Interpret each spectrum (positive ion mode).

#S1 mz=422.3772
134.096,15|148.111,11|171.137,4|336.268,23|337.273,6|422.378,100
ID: Ion C30H48N+, likely [M+H]+ of C30H47N; structure open. RT = 1289 s.
Annotated peaks: 422.378 C30H48N+ precursor; 336.268 C24H34N+ (loss of C6H14); 148.111 C10H14N+; 134.096 C9H12N+

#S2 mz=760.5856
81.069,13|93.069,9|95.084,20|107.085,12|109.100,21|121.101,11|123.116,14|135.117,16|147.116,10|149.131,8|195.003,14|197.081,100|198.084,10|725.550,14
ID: Fragments with one fitting formula: 149.131 C11H17+, 147.116 C11H15+, 135.117 C10H15+, 123.116 C9H15+, 109.100 C8H13+, 107.085 C8H11+, 95.084 C7H11+, 93.069 C7H9+, 81.069 C6H9+. No formula scored well. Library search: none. RT = 1376 s

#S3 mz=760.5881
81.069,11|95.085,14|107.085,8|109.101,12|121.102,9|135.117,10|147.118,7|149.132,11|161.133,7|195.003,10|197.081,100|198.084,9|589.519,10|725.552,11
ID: Fragments with one fitting formula: 161.133 C12H17+, 149.132 C11H17+, 135.117 C10H15+, 109.101 C8H13+, 107.085 C8H11+, 95.085 C7H11+, 81.069 C6H9+. No formula scored well. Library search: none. RT = 1388 s

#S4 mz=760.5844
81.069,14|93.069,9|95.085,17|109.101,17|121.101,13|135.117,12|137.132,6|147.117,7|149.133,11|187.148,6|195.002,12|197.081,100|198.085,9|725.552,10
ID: Fragments with one fitting formula: 149.133 C11H17+, 137.132 C10H17+, 135.117 C10H15+, 109.101 C8H13+, 95.085 C7H11+, 93.069 C7H9+, 81.069 C6H9+. No formula scored well. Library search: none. RT = 1390 s

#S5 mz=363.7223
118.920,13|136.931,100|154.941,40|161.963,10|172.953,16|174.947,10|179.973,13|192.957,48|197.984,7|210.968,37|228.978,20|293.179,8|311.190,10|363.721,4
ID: Likely inorganic or metal-containing ion. RT = 1430 s

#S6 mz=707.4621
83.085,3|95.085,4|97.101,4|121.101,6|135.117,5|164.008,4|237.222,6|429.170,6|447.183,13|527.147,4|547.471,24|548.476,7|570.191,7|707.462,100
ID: Best ion formula, uncertain: C38H69NaO8P+. Another ion of the same compound would help confirm this. RT = 1431 s.
Annotated peaks: 707.462 C38H69NaO8P+ precursor; 547.471 C35H63O4+ (loss of C3H6NaO4P); 164.008 C6H5NaO4+•; 135.117 C10H15+; 97.101 C7H13+; 95.085 C7H11+; 83.085 C6H11+

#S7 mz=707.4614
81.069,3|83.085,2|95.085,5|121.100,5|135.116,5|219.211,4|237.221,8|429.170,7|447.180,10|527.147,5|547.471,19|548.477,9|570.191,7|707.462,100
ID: Best ion formula, uncertain: C38H69NaO8P+. Another ion of the same compound would help confirm this. RT = 1433 s.
Annotated peaks: 707.462 C38H69NaO8P+ precursor; 547.471 C35H63O4+ (loss of C3H6NaO4P); 237.221 C16H29O+; 219.211 C16H27+; 135.116 C10H15+; 95.085 C7H11+; 83.085 C6H11+; 81.069 C6H9+

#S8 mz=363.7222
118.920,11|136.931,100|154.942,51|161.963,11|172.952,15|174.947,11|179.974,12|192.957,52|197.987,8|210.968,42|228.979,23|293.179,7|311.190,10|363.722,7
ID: Likely inorganic or metal-containing ion. RT = 1444 s

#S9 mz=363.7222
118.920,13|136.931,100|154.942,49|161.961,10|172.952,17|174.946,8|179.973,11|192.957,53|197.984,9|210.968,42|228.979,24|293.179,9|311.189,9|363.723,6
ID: Likely inorganic or metal-containing ion. RT = 1446 s

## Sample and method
Organism or sample type: Pseudoalteromonas
Acquired on: impact II
Extract: dried (lyophilized) material
Material: bacterial culture from coral isolate
